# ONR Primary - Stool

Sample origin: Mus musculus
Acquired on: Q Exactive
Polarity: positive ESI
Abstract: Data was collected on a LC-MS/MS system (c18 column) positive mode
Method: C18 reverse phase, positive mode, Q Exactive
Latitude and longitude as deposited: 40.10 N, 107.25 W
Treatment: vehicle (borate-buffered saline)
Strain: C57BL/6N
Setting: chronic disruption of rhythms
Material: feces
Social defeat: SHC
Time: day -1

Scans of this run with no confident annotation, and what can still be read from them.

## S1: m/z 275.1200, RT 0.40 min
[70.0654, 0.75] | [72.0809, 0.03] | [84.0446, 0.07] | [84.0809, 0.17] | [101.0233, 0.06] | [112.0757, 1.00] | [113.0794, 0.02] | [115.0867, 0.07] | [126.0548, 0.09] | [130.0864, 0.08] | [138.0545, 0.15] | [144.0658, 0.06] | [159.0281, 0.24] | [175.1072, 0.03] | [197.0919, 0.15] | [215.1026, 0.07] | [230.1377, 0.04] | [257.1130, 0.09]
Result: Fragments with one fitting formula: 130.0864 C6H12NO2+, 115.0867 C5H11N2O+, 112.0757 C6H10NO+, 84.0809 C5H10N+, 84.0446 C4H6NO+, 70.0654 C4H8N+. Possible markers: 84.0809 (lysine or pipecolate immonium), 70.0654 (proline immonium). Candidate ion formulas, none certain: C15H19N2OS+, score 0.17. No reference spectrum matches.

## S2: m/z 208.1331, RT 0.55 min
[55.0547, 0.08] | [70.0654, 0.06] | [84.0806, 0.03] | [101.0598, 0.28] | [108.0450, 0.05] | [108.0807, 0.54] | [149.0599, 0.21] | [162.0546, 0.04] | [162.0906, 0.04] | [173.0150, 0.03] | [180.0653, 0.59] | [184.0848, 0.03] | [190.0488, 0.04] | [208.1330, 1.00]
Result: Ion formula C12H18NO2+; adduct and structure open. Confidence 1.00.
Annotated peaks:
- m/z 55.0547 C4H7+
- m/z 70.0654 C4H8N+
- m/z 84.0806 C5H10N+
- m/z 101.0598 C5H9O2+
- m/z 108.0450 C6H6NO+
- m/z 108.0807 C7H10N+
- m/z 149.0599 C9H9O2+
- m/z 162.0906 C10H12NO+
- m/z 208.1330 C12H18NO2+ precursor

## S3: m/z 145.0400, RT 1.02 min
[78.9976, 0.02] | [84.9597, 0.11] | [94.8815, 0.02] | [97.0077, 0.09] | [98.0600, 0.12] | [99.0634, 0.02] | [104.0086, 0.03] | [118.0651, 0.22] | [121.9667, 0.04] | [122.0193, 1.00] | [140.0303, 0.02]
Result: No formula scored well. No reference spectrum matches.

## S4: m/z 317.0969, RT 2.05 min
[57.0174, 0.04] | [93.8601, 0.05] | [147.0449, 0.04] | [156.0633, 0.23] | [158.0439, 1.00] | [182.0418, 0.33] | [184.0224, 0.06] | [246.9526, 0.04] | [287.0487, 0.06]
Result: Likely formula C11H14N6O4 ([M+Na]+, ion C11H14N6NaO4+). Confidence 0.83.
Annotated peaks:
- m/z 156.0633 C5H11NNaO3+
- m/z 182.0418 C6H9NNaO4+

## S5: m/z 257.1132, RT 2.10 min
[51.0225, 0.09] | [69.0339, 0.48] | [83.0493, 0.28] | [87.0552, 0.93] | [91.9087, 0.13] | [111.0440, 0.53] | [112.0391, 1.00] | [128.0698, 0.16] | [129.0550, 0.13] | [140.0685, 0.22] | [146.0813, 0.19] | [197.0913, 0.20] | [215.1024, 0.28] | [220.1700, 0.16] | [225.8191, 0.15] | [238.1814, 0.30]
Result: Ion formula probably C11H17N2O5+. Confidence 0.77.
Annotated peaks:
- m/z 51.0225 C4H3+
- m/z 69.0339 C4H5O+
- m/z 83.0493 C5H7O+
- m/z 87.0552 C3H7N2O+
- m/z 111.0440 C6H7O2+
- m/z 112.0391 C5H6NO2+
- m/z 128.0698 C6H10NO2+
- m/z 129.0550 C6H9O3+
- m/z 146.0813 C6H12NO3+
- m/z 197.0913 C9H13N2O3+
- m/z 215.1024 C9H15N2O4+

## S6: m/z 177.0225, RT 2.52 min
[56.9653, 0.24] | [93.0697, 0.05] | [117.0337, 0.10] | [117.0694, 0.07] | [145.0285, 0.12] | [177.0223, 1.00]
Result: No formula scored well. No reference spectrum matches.

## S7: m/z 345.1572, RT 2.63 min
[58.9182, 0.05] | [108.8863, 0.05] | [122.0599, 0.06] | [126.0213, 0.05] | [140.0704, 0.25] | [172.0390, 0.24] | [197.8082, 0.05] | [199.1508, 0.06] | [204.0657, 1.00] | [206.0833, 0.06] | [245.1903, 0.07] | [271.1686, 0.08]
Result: Fragments with one fitting formula: 140.0704 C7H10NO2+, 122.0599 C7H8NO+. No formula scored well. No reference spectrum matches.

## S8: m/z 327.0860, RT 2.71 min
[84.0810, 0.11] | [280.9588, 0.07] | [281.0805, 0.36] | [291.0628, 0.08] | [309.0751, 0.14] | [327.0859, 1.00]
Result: Neutral losses: H2O to 309.0751, CH2O2 to 281.0805. Fragments with one fitting formula: 84.0810 C5H10N+. Possible markers: 84.0810 (lysine or pipecolate immonium). No formula scored well. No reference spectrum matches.
